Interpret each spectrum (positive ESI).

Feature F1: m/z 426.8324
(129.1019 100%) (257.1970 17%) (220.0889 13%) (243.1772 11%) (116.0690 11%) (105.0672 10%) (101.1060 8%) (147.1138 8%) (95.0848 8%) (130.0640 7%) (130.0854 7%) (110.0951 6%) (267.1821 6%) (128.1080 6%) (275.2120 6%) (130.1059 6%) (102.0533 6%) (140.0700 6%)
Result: By mass alone: 128.1080 C7H14NO+, 116.0690 C5H10NO2+, 102.0533 C4H8NO2+, 101.1060 C5H13N2+. No confident formula. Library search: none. RT 423 s.

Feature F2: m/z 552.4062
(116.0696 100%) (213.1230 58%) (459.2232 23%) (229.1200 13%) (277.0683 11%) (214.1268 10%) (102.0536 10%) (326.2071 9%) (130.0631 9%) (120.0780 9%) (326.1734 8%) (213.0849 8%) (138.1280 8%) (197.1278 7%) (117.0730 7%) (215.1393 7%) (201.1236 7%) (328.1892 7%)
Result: By mass alone: 138.1280 C9H16N+, 116.0696 C5H10NO2+, 102.0536 C4H8NO2+. No confident formula. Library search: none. RT 313 s.

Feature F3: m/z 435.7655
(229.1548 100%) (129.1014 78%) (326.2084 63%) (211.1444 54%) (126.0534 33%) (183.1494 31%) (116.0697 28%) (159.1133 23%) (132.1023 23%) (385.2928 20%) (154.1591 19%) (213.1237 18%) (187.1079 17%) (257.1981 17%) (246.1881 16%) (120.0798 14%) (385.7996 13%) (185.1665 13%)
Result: By mass alone: 154.1591 C10H20N+, 116.0697 C5H10NO2+. No confident formula. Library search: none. RT 342 s.

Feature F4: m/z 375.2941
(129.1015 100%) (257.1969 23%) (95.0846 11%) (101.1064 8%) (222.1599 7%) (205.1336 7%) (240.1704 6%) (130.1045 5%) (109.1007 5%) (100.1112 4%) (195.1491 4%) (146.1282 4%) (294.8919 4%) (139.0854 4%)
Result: By mass alone: 101.1064 C5H13N2+. Tentative formulas, best first: C18H39N4O4+ (score 0.11, explains 84%). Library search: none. RT 384 s.

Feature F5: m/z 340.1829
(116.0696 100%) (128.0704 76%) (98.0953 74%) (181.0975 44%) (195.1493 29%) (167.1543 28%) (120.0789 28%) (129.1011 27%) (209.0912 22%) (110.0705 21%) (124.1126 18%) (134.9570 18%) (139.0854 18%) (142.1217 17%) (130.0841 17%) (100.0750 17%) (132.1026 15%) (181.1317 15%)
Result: By mass alone: 167.1543 C10H19N2+, 124.1126 C8H14N+, 116.0696 C5H10NO2+, 98.0953 C6H12N+. Tentative formulas, best first: C16H26N3O5+ (score 0.15, explains 96%). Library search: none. RT 271 s.

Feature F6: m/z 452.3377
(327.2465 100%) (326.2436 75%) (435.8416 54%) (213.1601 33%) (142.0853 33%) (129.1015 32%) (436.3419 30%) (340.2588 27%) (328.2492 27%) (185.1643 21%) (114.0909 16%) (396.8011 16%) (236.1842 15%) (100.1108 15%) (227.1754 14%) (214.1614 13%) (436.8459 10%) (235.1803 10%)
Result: By mass alone: 100.1108 C6H14N+. No confident formula. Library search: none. RT 396 s.

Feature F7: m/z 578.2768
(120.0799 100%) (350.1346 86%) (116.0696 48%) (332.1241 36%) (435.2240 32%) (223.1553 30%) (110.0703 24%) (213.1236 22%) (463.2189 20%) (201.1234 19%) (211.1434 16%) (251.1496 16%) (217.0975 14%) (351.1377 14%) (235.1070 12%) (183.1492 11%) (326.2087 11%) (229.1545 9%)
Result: Ion C27H40N5O9+, likely [M+H]+ of C27H39N5O9; structure open. Class: Polypeptides. This scan alone may not settle the call. Estimated probability 0.92. RT 292 s.
Peaks:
m/z 463.2189 C22H31N4O7+ loss of C5H9NO2
m/z 350.1346 C16H20N3O6+
m/z 332.1241 C16H18N3O5+
m/z 235.1070 C12H15N2O3+
m/z 229.1545 C11H21N2O3+
m/z 213.1236 C10H17N2O3+
m/z 211.1434 C11H19N2O2+
m/z 201.1234 C9H17N2O3+
m/z 183.1492 C10H19N2O+
m/z 120.0799 C8H10N+
m/z 116.0696 C5H10NO2+
m/z 110.0703 C5H8N3+

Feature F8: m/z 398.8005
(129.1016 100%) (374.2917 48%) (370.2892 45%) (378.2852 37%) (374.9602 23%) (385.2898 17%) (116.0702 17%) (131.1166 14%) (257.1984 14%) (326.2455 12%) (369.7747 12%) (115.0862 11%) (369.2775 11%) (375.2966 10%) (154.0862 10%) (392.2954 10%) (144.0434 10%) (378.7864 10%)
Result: By mass alone: 116.0702 C5H10NO2+, 115.0862 C5H11N2O+. No confident formula. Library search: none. RT 401 s.

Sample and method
Organism: Photorhabdus or Xenorhabdus
Instrument: impact
Preparation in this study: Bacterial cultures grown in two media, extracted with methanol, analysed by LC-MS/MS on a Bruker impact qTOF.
Material: bacterial culture extract
Method: Bruker impact qTOF LC-MS/MS
Extract: methanol
Data set: PhotoXeno Thai screen
Accession: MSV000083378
